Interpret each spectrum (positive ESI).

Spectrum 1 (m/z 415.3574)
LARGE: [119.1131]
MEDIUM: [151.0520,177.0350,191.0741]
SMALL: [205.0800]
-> Ion formula C28H47O2+; adduct and structure open. A better scan would help confirm this. Much of the strong signal is not assigned to this ion. RT = 1306 s

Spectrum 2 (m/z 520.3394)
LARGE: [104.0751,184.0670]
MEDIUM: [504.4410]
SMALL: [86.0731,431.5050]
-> Ion formula probably C26H51NO7P+. Much of the strong signal is not assigned to this ion. RT = 1308 s

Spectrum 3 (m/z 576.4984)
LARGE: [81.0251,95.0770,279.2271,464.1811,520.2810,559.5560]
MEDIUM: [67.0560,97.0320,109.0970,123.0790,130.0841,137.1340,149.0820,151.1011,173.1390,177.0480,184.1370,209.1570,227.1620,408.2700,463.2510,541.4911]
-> Ion formula C36H66NO4+; adduct and structure open. A better scan would help confirm this. Much of the strong signal is not assigned to this ion. RT = 1306 s

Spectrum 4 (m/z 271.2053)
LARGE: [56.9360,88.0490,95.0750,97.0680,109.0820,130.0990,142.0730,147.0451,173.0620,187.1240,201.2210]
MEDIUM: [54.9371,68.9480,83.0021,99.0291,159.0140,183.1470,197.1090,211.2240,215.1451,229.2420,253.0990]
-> Not annotated. RT = 1305 s

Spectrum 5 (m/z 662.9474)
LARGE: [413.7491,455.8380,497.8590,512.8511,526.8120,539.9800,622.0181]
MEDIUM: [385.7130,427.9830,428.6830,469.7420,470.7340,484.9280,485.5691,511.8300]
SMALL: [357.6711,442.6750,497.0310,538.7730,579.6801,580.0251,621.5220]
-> Reads as inorganic or metal-containing ion. RT = 1308 s

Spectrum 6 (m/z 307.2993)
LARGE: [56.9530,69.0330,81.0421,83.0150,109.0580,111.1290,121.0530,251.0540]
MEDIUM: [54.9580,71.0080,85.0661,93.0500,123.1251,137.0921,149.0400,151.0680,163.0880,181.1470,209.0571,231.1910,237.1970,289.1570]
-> No confident match or formula. RT = 1307 s

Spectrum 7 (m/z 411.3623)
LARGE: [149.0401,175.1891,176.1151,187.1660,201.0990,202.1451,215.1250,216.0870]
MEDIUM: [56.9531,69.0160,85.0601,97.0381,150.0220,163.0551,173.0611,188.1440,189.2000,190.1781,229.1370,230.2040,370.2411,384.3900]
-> Ion formula probably C29H47O+. A better scan would help confirm this. Much of the strong signal is not assigned to this ion. RT = 1303 s

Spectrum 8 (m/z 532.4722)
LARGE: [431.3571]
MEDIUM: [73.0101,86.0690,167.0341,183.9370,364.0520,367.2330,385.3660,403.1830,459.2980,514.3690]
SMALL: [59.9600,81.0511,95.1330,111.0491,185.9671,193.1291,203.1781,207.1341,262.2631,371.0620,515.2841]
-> Ion formula probably C34H62NO3+. A better scan would help confirm this. Much of the strong signal is not assigned to this ion. RT = 1304 s

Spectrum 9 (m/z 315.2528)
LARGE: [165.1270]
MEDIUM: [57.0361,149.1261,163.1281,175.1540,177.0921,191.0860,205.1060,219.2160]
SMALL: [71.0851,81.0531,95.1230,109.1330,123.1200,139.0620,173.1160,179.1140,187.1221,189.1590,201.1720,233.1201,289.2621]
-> Ion formula probably C18H35O4+. Much of the strong signal is not assigned to this ion. RT = 1303 s

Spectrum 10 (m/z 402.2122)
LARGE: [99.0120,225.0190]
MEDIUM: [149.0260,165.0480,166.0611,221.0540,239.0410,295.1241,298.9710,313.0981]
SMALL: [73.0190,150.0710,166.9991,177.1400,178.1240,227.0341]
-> Reads as siloxane background ion. A better scan would help confirm this. RT = 1303 s

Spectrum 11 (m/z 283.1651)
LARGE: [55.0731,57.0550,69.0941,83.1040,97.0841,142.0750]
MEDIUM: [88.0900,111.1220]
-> Ion formula probably C14H23N2O4+. A better scan would help confirm this. Much of the strong signal is not assigned to this ion. RT = 1303 s

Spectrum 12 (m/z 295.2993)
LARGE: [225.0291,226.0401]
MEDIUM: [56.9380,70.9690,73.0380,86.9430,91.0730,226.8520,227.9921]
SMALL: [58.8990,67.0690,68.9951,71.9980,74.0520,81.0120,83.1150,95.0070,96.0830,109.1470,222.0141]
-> Ion formula probably C20H39O+. A better scan would help confirm this. Much of the strong signal is not assigned to this ion. RT = 1307 s

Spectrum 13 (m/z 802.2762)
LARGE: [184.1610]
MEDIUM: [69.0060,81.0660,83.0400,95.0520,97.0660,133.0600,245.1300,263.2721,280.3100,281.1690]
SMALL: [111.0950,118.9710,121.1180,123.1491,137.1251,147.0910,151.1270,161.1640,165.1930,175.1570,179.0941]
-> No annotation. RT = 1303 s

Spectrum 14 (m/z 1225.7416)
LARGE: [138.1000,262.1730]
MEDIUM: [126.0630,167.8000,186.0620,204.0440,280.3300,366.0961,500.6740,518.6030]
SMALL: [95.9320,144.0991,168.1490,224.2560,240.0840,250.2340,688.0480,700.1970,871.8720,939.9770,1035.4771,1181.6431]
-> Ion formula probably C60H109N2O23+. A better scan would help confirm this. Much of the strong signal is not assigned to this ion. RT = 1303 s

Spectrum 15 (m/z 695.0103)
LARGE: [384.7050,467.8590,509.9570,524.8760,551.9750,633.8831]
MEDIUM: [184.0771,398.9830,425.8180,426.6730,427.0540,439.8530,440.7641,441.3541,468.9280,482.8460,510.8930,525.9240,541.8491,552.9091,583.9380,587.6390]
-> Reads as inorganic or metal-containing ion. RT = 1304 s

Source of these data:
Species: Homo sapiens
Acquired on: Orbitrap Eclipse
Run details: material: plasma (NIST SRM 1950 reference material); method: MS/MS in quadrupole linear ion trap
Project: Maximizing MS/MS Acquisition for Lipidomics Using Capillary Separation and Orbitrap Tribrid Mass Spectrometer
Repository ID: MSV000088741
